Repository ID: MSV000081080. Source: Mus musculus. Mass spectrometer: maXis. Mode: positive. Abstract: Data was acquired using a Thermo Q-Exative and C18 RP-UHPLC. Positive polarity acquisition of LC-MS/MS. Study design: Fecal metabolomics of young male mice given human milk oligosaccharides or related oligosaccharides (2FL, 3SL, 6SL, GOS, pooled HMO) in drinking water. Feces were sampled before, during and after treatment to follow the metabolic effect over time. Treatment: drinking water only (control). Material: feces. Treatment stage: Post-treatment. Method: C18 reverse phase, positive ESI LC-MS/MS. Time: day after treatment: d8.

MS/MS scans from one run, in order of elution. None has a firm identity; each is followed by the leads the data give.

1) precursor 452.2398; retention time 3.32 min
strong (>30%): 100.0778 [C5H10NO+] 146.0824 [C6H12NO3+]
medium (5-30%): 101.0815 120.0833 [C8H10N+] 127.0884 [C6H11N2O+] 144.0771 [C5H10N3O2+] 156.0667 [C7H10NO3+] 173.0894 211.1451 [C11H19N2O2+] 213.1592 [C11H21N2O2+] 215.1414 [C10H19N2O3+] 219.0730 259.1664 [C12H23N2O4+] 285.1118 [C12H17N2O6+]
What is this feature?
Tentative composition C22H34N3O7+. This scan alone may not settle the call.

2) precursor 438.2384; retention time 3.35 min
strong (>30%): 147.0460 [C9H7O2+ coumaroyl acylium] 204.1034 [C12H14NO2+ (piece *CCCNC(=O)C=Cc1ccc(O)cc1)] 292.2033 [C16H26N3O2+] 348.1216
medium (5-30%): 119.0496 [C8H7O+ (piece *C=Cc1ccc(O)cc1)] 206.1167 229.1567 [C11H21N2O3+] 275.1757 [C16H23N2O2+] 285.1172 [C17H17O4+] 291.0674 323.0909 363.2021 [C24H27O3+ (CH5N3O lost)] 364.2043 [C22H26N3O2+ (C3H6O2 lost)] 419.1924
What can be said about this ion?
[M+H]+ of C25H31N3O4, probably Dicoumaroyl Spermidine, O=C(C=Cc1ccc(O)cc1)NCCCCNCCCNC(=O)C=Cc1ccc(O)cc1.
Ranked candidates for C25H31N3O4 [M+H]+: 0.78 Dicoumaroyl Spermidine, O=C(C=Cc1ccc(O)cc1)NCCCCNCCCNC(=O)C=Cc1ccc(O)cc1; 0.22 something else

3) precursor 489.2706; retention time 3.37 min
strong (>30%): 120.0832 [C8H10N+] 199.1457 [C10H19N2O2+]
medium (5-30%): 88.0779 [C4H10NO+] 98.0977 [C6H12N+] 116.0732 [C5H10NO2+] 119.0509 [C8H7O+] 136.0760 [C8H10NO+] 145.0635 [C5H9N2O3+] 155.1182 [C8H15N2O+] 171.1502 [C9H19N2O+] 200.1473 227.1419 [C11H19N2O3+] 231.1409 [C15H19O2+] 263.1397
Which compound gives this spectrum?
Tentative composition C25H37N4O6+.

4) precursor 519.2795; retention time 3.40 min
strong (>30%): 116.0734 118.0873 [C5H12NO2+] 120.0831 [C8H10N+] 211.1455 [C11H19N2O2+] 229.1564 [C11H21N2O3+] 231.1734 239.1395 259.1658 [C12H23N2O4+] 263.1405 [C14H19N2O3+]
medium (5-30%): 159.0920 [C10H11N2+] 183.1497 [C10H19N2O+] 206.1191 [C12H16NO2+] 241.0835 [C10H13N2O5+] 264.1411
Identity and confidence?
C26H39N4O7+; most likely C26H38N4O7 as [M+H]+. No structure assigned. This scan alone may not settle the call.

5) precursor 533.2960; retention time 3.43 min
strong (>30%): 116.0732 [C5H10NO2+] 120.0841 225.1614 [C12H21N2O2+] 253.1566 [C13H21N2O3+] 263.1399
medium (5-30%): 86.0990 112.0776 [C6H10NO+] 130.0898 157.1085 [C6H13N4O+] 226.1649 243.1702 [C12H23N2O3+] 357.1314 375.1452 [C20H23O7+] 531.2420
Which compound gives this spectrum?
C27H41N4O7+; most likely C27H40N4O7 as [M+H]+. No structure assigned. This scan alone may not settle the call.

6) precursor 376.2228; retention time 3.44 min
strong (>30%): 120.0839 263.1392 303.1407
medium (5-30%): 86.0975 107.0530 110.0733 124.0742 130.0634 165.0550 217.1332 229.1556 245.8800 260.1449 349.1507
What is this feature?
Tentative composition C20H30N3O4+. This scan alone may not settle the call.

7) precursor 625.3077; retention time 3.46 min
strong (>30%): 116.0732 [C5H10NO2+] 222.0988 [C8H16NO6+] 263.1400 309.1454 622.0289 623.0334
medium (5-30%): 204.0882 [C8H14NO5+] 251.1400 [C13H19N2O3+] 281.1506 299.1616 317.1678 327.1587 363.1725 540.0071
Annotation?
Tentative composition C29H45N4O11+. This scan alone may not settle the call.

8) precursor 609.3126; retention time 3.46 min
strong (>30%): 116.0710 [C5H10NO2+] 169.1400 206.1062 207.1050 [C12H15O3+] 249.1270 263.1416 [C14H19N2O3+] 265.1566 [C14H21N2O3+] 293.1522 [C15H21N2O4+] 301.1744 347.1811
medium (5-30%): 120.0836 [C8H10N+] 188.0953 319.1857 440.2134
Annotation?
C29H45N4O10+; most likely C29H44N4O10 as [M+H]+. No structure assigned. This scan alone may not settle the call.
